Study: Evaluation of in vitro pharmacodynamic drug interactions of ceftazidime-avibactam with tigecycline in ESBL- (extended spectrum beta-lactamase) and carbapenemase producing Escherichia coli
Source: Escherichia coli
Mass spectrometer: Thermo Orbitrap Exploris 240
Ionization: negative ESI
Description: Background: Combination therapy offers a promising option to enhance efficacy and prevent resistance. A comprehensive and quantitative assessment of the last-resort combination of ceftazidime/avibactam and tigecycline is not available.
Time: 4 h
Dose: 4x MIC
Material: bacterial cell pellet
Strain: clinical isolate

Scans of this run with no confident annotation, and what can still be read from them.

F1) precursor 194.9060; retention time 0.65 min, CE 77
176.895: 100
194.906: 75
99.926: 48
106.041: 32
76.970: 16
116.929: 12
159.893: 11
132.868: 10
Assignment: Likely inorganic or metal-containing ion. Confidence 0.80.

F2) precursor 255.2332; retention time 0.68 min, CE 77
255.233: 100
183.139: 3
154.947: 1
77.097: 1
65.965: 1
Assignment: Ion formula C16H31O2-; adduct and structure open. Possibly formed in the source.

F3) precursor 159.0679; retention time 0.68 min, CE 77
65.015: 100 (C3HN2- (C5H6N2 lost))
159.068: 89 (C8H7N4- (precursor))
116.929: 85
132.057: 83 (C7H6N3- (HCN lost))
119.049: 57 (C6H5N3-•)
41.015: 43
132.983: 37
Assignment: C8H7N4-; most likely C8H8N4 as [M-H]-. No structure assigned. This scan alone may not settle the call. Confidence 0.72.

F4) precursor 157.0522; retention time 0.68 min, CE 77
59.014: 100
157.053: 75 (C8H5N4- (precursor))
130.042: 71 (C7H4N3- (HCN lost))
65.015: 60 (C3HN2- (C5H4N2 lost))
115.031: 28
89.015: 22
Assignment: C8H5N4-; most likely C8H6N4 as [M-H]-. No structure assigned. Confidence 0.93. The spectrum may be mixed.
Ranked candidates for C8H6N4 [M-H]-: [3-(cyanoamino)phenyl]cyanamide, N#CNc1cccc(NC#N)c1 (5%); [2-(cyanoamino)phenyl]cyanamide, N#CNc1ccccc1NC#N (5%); quinoxaline-2,3-diimine, N=C1N=c2ccccc2=NC1=N (5%); [4-(cyanoamino)phenyl]cyanamide, N#CNc1ccc(NC#N)cc1 (4%); something else (81%)

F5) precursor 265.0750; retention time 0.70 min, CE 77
59.014: 100 (C2H3O2-)
96.960: 38 (HO4S-)
79.958: 14
58.915: 5
55.986: 5
Assignment: Tentative composition C10H17O6S-. This scan alone may not settle the call. Confidence 0.83.

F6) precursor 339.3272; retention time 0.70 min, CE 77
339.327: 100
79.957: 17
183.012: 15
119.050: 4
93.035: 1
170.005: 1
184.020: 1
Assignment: Tentative composition C22H43O2-.

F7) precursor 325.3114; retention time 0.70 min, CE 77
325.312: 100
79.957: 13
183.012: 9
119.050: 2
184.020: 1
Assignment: Tentative composition C21H41O2-.

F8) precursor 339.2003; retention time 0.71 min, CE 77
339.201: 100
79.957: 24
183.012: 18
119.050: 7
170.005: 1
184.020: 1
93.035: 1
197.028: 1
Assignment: Reads as calcium adduct ion (CaC13H35N2O3S-). Confidence 0.50. The spectrum may be mixed.

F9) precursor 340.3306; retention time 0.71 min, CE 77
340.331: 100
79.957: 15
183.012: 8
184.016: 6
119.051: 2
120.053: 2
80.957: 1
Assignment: Tentative composition C22H43O2-. The selected precursor is its M+1 isotope peak.

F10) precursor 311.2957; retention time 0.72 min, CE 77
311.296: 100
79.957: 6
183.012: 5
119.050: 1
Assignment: C20H39O2-; most likely C20H40O2 as [M-H]-. No structure assigned.

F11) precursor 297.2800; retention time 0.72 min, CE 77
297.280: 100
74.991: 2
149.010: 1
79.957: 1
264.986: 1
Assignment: Ion formula C19H37O2-; adduct and structure open.

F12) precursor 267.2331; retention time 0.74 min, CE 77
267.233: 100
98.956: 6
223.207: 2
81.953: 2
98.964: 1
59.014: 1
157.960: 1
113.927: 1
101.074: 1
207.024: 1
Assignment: Ion formula C17H31O2-; adduct and structure open. Possibly formed in the source.

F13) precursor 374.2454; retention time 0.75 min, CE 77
374.246: 100 (C21H32N3O3- (precursor))
289.180: 1 (C16H23N3O2-•)
290.187: 1 (C16H24N3O2- (C5H8O lost))
232.109: 1 (C12H14N3O2-)
316.167: 1 (C17H22N3O3- (C4H10 lost))
Assignment: Tentatively CC(C)(C)C(=O)Nc1cc(NC(=O)C(C)(C)C)cc(NC(=O)C(C)(C)C)c1 (C21H33N3O3, [M-H]-). Confidence 0.55.
Ranked candidates for C21H33N3O3 [M-H]-: CC(C)(C)C(=O)Nc1cc(NC(=O)C(C)(C)C)cc(NC(=O)C(C)(C)C)c1 (55%); something else (45%)

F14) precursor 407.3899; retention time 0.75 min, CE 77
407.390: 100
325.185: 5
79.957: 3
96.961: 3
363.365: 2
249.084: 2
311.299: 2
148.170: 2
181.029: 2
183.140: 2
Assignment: Tentative composition C27H51O2-.

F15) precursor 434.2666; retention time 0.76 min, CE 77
374.246: 100 (C21H32N3O3- (C2H4O2 lost))
59.014: 10 (C2H3O2-)
Assignment: Tentative composition C23H36N3O5-. Confidence 0.71.

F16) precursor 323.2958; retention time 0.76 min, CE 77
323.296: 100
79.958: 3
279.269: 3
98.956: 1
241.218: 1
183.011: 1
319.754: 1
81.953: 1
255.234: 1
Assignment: C21H39O2-; most likely C21H40O2 as [M-H]-. No structure assigned.

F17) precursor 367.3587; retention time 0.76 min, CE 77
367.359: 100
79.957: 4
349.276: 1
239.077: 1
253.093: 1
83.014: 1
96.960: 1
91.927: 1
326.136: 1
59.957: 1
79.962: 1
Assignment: Tentative composition C24H47O2-. This scan alone may not settle the call.

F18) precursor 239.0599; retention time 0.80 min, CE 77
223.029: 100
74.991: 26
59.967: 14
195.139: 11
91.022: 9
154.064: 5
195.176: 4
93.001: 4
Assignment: Ranked ion formulas (unconfirmed): C8H15O6S- 0.78. If right, neutral C8H16O6S, [M-H]-. If C8H15O6S-: main product ions: 223.029 C7H11O6S-, 91.022 C3H7OS-, 74.991 C2H3OS-. The spectrum may be mixed.

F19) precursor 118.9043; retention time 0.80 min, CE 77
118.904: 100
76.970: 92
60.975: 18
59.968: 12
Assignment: Likely inorganic or metal-containing ion. Confidence 0.80.

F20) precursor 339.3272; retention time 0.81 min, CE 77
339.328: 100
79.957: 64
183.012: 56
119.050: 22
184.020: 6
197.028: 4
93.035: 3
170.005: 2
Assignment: Tentative composition C22H43O2-. The spectrum may be mixed.

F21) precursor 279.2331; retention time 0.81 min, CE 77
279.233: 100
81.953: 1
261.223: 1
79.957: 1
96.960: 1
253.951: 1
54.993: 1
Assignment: Tentative composition C18H31O2-.

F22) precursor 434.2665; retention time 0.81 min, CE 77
374.246: 100 (C21H32N3O3- (C2H4O2 lost))
59.014: 9 (C2H3O2-)
Assignment: Tentative composition C23H36N3O5-. Confidence 0.89.

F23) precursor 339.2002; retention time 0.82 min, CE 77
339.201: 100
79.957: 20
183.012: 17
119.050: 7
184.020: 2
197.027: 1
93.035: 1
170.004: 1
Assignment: Reads as calcium adduct ion (CaC13H35N2O3S-). Confidence 0.50.

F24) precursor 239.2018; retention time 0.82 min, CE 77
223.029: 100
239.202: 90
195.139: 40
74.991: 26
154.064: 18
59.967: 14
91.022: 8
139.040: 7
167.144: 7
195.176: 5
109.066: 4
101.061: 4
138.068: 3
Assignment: Ion formula C15H27O2-; adduct and structure open. Some main peaks are unassigned, so the spectrum may be mixed.

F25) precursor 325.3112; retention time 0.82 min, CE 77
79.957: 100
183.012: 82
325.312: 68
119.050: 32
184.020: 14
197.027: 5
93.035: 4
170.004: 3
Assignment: Tentative composition C21H41O2-. The spectrum may be mixed.

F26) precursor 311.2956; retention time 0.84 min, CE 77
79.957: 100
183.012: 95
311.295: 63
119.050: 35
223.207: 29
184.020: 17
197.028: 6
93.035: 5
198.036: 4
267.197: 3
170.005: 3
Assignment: C20H39O2-; most likely C20H40O2 as [M-H]-. No structure assigned. The spectrum may be mixed.

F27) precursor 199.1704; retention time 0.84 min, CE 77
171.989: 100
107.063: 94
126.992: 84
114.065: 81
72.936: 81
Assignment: Ion formula C12H23O2-; adduct and structure open. Some main peaks are unassigned, so the spectrum may be mixed.

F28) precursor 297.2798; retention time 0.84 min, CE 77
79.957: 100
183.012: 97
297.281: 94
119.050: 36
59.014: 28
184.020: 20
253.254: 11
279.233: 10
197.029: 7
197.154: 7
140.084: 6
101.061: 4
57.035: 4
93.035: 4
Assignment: Ion formula C19H37O2-; adduct and structure open. The spectrum may be mixed.

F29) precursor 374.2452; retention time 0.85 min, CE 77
374.245: 100 (C21H32N3O3- (precursor))
232.108: 2 (C12H14N3O2-)
290.189: 2 (C18H26O3-•)
289.180: 2 (C18H25O3- (C3H7N3 lost))
316.166: 1 (C17H22N3O3- (C4H10 lost))
318.183: 1 (C17H24N3O3- (C4H8 lost))
Assignment: Tentatively CC(C)(C)C(=O)Nc1cc(NC(=O)C(C)(C)C)cc(NC(=O)C(C)(C)C)c1 (C21H33N3O3, [M-H]-). Likely class: Benzene and substituted derivatives. Confidence 0.55.
Ranked candidates for C21H33N3O3 [M-H]-: CC(C)(C)C(=O)Nc1cc(NC(=O)C(C)(C)C)cc(NC(=O)C(C)(C)C)c1 (55%); something else (45%)
